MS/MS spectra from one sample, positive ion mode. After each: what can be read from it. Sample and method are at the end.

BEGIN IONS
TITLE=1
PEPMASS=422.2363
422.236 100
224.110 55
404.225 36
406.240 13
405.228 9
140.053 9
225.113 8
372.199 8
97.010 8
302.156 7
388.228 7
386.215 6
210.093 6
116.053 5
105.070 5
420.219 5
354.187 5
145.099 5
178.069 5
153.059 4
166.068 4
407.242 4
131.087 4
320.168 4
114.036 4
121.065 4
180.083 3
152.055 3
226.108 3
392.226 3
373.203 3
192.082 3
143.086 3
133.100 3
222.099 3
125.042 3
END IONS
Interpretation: Ion formula probably C23H36NO4S+. (p = 0.55). Eluted at 2.8 min.
Peak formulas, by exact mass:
  422.236 C23H36NO4S+ precursor
  404.225 C23H34NO3S+
  392.226 C22H34NO3S+
  386.215 C23H32NO2S+
  372.199 C22H30NO2S+
  354.187 C22H28NOS+
  320.168 C18H26NO2S+
  302.156 C18H24NOS+
  226.108 C11H16NO4+
  224.110 C12H18NOS+
  210.093 C11H16NOS+
  180.083 C10H14NS+
  178.069 C10H12NS+
  166.068 C9H12NS+
  153.059 C5H13O3S+
  143.086 C11H11+
  140.053 C7H10NS+
  133.100 C10H13+
  125.042 C7H9S+
  121.065 C8H9O+
  116.053 C5H10NS+
  114.036 C5H8NS+
  105.070 C8H9+
  97.010 C5H5S+

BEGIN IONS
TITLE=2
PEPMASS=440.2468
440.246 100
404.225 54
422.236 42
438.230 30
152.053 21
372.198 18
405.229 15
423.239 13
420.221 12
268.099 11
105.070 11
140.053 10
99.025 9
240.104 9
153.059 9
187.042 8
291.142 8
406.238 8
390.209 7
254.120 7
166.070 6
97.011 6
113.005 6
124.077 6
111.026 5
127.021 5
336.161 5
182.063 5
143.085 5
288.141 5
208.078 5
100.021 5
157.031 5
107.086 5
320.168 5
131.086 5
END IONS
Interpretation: Ion C23H38NO5S+, likely [M+H]+ of C23H37NO5S; structure open. (p = 0.81). Eluted at 2.9 min.
Peak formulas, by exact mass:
  440.246 C23H38NO5S+ precursor
  422.236 C23H36NO4S+
  404.225 C23H34NO3S+
  390.209 C22H32NO3S+
  372.198 C22H30NO2S+
  336.161 C18H26NO3S+
  320.168 C18H26NO2S+
  291.142 C17H23O2S+
  268.099 C13H18NO3S+
  254.120 C13H20NO2S+
  240.104 C12H18NO2S+
  208.078 C11H14NOS+
  187.042 C8H11O3S+
  182.063 C9H12NOS+
  166.070 C9H12NS+
  157.031 C7H9O2S+
  152.053 C8H10NS+
  143.085 C11H11+
  140.053 C7H10NS+
  131.086 C10H11+
  127.021 C6H7OS+
  113.005 C5H5OS+
  111.026 C6H7S+
  107.086 C8H11+
  105.070 C8H9+
  100.021 C4H6NS+
  97.011 C5H5S+

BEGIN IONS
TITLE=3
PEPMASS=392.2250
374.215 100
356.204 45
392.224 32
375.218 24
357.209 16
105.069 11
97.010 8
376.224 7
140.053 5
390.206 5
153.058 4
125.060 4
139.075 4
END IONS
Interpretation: Ion C22H34NO3S+, likely [M+H]+ of C22H33NO3S; structure open. (p = 0.75). Eluted at 2.8 min.
Peak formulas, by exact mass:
  392.224 C22H34NO3S+ precursor
  374.215 C22H32NO2S+
  356.204 C22H30NOS+
  153.058 C5H13O3S+
  140.053 C7H10NS+
  139.075 C8H11O2+
  125.060 C7H9O2+
  105.069 C8H9+
  97.010 C5H5S+

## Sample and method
Species: Cyanobacteria
Mass spectrometer: maXis
Study: Cyanobacteria Plate 32 33 34
